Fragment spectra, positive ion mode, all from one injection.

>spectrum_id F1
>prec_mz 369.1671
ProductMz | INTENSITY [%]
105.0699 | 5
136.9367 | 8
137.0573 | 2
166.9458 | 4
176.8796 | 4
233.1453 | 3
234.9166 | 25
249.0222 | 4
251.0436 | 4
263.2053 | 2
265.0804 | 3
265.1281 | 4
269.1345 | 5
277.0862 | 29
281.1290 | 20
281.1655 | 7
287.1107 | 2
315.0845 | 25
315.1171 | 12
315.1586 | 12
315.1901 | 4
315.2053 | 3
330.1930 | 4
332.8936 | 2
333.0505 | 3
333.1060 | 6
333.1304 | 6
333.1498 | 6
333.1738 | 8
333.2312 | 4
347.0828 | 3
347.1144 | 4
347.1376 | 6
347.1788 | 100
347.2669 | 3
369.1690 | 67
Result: Tentative composition C20H26NaO5+. Some main peaks are unassigned, so the spectrum may be mixed. Observed at 0.5 min.

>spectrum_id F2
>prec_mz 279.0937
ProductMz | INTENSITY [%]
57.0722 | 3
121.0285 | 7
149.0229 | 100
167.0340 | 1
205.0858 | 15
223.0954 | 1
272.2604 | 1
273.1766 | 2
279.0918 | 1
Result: Tentative composition C18H16OP+. This spectrum alone may not be enough to confirm it. Some main peaks are unassigned, so the spectrum may be mixed. Observed at 1.2 min.

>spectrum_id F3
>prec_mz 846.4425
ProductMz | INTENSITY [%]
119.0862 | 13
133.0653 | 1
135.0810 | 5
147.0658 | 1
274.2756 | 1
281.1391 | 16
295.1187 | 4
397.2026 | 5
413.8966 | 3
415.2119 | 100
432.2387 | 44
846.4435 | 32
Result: Small ions: 135.0810 C9H11O+, 119.0862 C9H11+. No formula scored well. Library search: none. Observed at 0.8 min.

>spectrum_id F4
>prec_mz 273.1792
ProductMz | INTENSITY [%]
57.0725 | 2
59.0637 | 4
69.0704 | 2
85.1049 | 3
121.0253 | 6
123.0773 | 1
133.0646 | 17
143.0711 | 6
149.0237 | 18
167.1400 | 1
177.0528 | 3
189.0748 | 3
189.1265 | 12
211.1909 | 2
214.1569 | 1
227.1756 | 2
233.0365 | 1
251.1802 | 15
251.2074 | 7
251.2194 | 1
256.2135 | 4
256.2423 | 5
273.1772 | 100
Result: Small ions: 69.0704 C5H9+. No formula scored well. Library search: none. Observed at 1.5 min.

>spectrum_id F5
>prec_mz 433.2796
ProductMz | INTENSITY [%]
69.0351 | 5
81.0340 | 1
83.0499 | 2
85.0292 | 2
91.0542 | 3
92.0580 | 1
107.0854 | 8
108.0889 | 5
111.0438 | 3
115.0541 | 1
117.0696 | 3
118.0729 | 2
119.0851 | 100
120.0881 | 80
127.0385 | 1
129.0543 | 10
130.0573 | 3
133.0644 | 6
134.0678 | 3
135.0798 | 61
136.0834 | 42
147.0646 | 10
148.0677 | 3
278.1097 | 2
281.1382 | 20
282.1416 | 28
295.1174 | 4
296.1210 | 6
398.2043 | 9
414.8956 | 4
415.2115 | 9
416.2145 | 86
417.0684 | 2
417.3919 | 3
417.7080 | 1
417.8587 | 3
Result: Small ions: 119.0851 C9H11+, 107.0854 C8H11+. No formula scored well. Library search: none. Observed at 0.7 min.

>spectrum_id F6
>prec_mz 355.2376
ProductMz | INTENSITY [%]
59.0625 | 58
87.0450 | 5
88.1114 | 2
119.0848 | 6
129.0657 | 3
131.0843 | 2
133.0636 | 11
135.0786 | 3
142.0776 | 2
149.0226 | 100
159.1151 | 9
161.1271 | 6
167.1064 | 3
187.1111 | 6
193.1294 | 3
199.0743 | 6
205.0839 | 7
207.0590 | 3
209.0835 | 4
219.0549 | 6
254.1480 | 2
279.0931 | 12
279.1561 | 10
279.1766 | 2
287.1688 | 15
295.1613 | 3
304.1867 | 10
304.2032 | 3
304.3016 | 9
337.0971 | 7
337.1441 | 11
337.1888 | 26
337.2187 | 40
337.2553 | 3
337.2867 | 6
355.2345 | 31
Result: Small ions: 119.0848 C9H11+, 87.0450 C4H7O2+. No formula scored well. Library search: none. Observed at 1.2 min.

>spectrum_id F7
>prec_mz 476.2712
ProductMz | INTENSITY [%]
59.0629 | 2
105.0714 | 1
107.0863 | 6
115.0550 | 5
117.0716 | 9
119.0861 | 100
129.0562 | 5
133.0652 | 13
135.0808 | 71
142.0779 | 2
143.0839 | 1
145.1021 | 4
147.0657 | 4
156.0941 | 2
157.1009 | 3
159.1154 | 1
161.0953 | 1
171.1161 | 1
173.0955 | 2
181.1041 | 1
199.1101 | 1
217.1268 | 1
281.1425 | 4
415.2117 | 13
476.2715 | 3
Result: Small ions: 135.0808 C9H11O+, 119.0861 C9H11+, 115.0550 C9H7+, 107.0863 C8H11+. No formula scored well. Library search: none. Observed at 0.7 min.

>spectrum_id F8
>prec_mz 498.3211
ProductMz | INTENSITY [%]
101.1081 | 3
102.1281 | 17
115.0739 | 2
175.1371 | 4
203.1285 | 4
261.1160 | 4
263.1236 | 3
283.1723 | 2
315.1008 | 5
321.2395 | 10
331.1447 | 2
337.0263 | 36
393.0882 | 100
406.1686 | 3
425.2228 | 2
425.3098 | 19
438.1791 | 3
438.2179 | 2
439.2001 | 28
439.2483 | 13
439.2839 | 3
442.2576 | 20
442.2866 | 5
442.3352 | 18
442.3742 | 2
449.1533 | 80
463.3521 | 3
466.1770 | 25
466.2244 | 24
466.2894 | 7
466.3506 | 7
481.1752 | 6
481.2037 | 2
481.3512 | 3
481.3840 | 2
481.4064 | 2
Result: Losses from the precursor: C4H8 to 442.2576, C3H9N to 439.2483. Small ions: 102.1281 C6H16N+. No formula scored well. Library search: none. Observed at 1.0 min.

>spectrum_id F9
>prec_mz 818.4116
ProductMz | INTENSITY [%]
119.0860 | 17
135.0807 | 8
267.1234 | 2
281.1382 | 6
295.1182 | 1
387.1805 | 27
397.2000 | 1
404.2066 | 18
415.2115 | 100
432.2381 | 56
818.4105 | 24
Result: Small ions: 135.0807 C9H11O+, 119.0860 C9H11+. No formula scored well. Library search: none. Observed at 0.6 min.

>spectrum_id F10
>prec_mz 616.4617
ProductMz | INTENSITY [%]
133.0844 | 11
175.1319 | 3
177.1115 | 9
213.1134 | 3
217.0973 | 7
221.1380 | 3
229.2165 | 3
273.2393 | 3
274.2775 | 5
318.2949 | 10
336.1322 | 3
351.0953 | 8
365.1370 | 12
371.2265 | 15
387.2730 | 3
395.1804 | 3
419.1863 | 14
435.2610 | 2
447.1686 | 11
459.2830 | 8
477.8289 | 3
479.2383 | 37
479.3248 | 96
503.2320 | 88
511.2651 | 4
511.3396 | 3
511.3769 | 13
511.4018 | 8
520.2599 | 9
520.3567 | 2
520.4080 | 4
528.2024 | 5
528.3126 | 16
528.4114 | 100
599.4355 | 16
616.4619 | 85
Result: Tentative composition C30H66NO11+. This spectrum alone may not be enough to confirm it. Some main peaks are unassigned, so the spectrum may be mixed. Observed at 1.1 min.

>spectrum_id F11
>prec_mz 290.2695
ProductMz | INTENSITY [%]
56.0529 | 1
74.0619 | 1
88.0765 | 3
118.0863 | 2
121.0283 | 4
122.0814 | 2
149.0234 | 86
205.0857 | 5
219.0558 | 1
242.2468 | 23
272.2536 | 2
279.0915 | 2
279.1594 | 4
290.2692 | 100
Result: Composition C16H36NO3+; not identified further. Observed at 0.8 min.

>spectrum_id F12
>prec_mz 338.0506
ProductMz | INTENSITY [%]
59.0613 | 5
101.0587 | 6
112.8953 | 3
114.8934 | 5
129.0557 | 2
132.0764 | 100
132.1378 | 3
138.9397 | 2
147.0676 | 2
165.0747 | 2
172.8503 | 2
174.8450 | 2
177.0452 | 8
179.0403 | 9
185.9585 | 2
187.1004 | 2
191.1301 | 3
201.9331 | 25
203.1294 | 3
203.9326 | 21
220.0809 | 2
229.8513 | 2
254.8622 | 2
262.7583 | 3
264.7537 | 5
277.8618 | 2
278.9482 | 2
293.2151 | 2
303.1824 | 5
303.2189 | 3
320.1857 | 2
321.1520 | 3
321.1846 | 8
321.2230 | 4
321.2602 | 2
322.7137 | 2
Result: Small ions: 59.0613 C2H7N2+. Tentative formulas, best first: C14H17BrN3O2+ (46% of fragment height). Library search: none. Observed at 0.4 min.

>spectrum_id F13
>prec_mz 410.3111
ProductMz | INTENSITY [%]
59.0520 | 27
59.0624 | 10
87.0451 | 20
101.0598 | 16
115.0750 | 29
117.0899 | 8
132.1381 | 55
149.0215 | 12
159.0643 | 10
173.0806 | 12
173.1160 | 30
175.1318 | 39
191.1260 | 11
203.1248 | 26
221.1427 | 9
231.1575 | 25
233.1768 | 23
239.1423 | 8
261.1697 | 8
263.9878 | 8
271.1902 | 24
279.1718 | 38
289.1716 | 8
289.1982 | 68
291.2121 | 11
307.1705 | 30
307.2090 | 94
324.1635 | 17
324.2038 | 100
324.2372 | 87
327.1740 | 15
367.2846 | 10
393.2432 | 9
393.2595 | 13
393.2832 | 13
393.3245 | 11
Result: Losses from the precursor: NH3 to 393.2832. Small ions: 132.1381 C7H18NO+. No formula scored well. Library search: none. Observed at 0.2 min.

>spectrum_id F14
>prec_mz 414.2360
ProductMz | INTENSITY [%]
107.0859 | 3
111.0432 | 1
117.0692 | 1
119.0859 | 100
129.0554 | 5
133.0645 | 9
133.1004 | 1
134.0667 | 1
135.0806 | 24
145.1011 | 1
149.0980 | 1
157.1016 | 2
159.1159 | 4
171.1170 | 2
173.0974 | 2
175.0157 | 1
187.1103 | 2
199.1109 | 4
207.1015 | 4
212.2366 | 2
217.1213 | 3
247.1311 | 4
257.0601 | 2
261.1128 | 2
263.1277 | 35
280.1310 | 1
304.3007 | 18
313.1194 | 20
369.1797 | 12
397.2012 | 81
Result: Losses from the precursor: C2H7N to 369.1797. Small ions: 135.0806 C9H11O+, 119.0859 C9H11+. No formula scored well. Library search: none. Observed at 0.9 min.

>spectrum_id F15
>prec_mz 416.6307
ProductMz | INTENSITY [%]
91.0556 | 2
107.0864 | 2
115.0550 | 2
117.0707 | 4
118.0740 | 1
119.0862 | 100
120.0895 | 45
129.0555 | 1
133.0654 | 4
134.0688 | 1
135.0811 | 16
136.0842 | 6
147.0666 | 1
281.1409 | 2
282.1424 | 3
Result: Small ions: 135.0811 C9H11O+, 119.0862 C9H11+. No formula scored well. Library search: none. Observed at 0.7 min.

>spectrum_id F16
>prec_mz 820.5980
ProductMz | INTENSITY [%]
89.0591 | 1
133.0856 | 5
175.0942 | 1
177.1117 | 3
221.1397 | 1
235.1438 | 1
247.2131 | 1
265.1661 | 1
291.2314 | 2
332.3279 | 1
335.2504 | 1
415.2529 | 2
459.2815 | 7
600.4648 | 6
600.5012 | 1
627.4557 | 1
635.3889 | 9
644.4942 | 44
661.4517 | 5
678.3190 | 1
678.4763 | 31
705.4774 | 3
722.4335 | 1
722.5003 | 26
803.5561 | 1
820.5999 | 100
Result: Tentative composition C40H86NO15+. This spectrum alone may not be enough to confirm it. Observed at 1.4 min.

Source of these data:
Method: QTOF positive mode
Run type: pooled QC
Data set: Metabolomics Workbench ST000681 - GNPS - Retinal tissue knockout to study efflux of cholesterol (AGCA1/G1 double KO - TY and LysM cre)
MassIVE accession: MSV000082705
